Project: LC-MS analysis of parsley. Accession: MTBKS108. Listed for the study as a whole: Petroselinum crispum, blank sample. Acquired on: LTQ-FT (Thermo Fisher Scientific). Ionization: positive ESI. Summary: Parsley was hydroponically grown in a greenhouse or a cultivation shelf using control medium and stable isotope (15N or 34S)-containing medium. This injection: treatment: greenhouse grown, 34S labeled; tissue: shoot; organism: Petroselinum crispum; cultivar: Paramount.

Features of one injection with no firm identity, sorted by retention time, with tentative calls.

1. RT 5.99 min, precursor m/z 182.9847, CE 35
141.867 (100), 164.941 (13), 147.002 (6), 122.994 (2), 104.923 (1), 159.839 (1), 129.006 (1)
Likely inorganic or metal-containing ion. (p = 0.65) The spectrum may be mixed.

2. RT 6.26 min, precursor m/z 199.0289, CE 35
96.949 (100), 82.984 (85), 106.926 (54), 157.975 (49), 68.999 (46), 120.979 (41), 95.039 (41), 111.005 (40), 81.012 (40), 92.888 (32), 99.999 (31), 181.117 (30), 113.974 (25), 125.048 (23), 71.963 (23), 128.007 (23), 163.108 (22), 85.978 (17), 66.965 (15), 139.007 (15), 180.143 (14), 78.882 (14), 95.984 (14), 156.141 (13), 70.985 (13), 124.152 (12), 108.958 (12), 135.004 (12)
Formula: undetermined. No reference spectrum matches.

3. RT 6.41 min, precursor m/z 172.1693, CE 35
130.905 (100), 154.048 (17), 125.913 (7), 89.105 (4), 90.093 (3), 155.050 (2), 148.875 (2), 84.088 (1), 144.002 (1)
Ion formula probably C10H22NO+. This scan alone may not settle the call. Much of the strong signal is not assigned to this ion. The spectrum may be mixed.

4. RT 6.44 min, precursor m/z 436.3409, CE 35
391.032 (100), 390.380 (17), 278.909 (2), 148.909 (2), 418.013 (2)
Ion formula probably C26H46NO4+. This scan alone may not settle the call. Much of the strong signal is not assigned to this ion.

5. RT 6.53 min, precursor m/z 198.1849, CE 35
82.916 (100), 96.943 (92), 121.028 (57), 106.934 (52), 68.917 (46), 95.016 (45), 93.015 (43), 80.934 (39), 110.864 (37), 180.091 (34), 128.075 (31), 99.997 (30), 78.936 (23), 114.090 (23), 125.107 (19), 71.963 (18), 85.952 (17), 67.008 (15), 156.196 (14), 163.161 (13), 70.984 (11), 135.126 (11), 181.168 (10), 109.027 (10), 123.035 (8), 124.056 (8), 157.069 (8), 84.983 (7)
Ion formula probably C12H24NO+. Much of the strong signal is not assigned to this ion.

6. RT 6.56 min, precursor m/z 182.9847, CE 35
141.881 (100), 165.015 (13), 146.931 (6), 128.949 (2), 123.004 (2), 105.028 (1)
Likely inorganic or metal-containing ion. (p = 0.65) The spectrum may be mixed.

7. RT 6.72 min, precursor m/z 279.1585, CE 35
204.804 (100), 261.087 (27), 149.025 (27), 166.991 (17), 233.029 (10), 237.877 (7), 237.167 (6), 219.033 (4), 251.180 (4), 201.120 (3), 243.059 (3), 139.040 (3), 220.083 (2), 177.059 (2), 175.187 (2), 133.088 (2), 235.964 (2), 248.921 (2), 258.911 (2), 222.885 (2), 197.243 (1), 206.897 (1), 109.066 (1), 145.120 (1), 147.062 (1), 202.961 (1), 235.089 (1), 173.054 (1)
Ion formula probably C16H23O4+. The call may need more than this one scan. Much of the strong signal is not assigned to this ion.

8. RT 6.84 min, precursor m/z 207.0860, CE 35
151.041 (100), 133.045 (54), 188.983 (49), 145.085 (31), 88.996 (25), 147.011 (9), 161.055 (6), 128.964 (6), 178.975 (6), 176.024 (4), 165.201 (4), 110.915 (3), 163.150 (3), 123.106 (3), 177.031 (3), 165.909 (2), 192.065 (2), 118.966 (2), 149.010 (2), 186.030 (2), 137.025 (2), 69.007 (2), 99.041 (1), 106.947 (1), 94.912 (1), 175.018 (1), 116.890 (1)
Ion formula C8H15O6+; adduct and structure open. This scan alone may not settle the call. Much of the strong signal is not assigned to this ion. The spectrum may be mixed.

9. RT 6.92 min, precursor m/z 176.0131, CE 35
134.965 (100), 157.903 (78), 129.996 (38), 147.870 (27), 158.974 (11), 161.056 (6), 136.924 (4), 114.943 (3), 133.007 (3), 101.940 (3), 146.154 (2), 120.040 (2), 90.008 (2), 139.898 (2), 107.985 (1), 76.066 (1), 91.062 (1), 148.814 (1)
Likely inorganic or metal-containing ion. (p = 0.65) The spectrum may be mixed.

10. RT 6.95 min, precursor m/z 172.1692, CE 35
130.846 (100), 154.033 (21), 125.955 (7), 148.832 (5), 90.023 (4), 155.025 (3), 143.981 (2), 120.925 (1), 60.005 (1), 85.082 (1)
Ion formula probably C10H22NO+. This scan alone may not settle the call. Much of the strong signal is not assigned to this ion.

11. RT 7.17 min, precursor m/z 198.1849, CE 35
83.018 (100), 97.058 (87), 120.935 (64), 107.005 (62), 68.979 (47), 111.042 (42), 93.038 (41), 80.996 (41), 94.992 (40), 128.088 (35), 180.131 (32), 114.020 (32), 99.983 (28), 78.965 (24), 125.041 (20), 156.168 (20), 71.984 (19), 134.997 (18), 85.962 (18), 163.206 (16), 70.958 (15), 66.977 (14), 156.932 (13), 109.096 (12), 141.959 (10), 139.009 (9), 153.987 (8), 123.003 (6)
Ion formula probably C12H24NO+. Much of the strong signal is not assigned to this ion.

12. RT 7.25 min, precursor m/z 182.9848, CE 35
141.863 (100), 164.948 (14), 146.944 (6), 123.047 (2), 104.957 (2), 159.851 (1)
Reads as iron adduct ion (FeC5H7N2O2+). This scan alone may not settle the call. (p = 0.73) The spectrum may be mixed.

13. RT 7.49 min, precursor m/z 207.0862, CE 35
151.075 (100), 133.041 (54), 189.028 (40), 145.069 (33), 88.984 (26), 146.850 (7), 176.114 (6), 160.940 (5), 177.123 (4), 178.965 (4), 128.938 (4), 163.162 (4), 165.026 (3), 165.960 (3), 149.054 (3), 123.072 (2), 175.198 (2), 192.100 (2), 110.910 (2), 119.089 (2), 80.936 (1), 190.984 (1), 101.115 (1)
Ion formula C8H15O6+; adduct and structure open. This scan alone may not settle the call. Much of the strong signal is not assigned to this ion. The spectrum may be mixed.

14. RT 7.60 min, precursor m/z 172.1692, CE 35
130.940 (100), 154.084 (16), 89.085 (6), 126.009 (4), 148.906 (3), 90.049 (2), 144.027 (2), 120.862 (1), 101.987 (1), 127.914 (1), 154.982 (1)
Ion formula probably C10H22NO+. This scan alone may not settle the call. Much of the strong signal is not assigned to this ion.

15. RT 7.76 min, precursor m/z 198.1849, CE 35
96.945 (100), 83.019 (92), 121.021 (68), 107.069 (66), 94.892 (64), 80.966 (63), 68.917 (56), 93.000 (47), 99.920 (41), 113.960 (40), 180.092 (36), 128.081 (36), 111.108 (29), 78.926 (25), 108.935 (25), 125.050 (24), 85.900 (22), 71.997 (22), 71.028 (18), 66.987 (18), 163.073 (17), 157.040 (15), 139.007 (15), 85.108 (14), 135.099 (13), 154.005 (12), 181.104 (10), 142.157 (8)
Ion formula probably C12H24NO+. This scan alone may not settle the call. Much of the strong signal is not assigned to this ion.
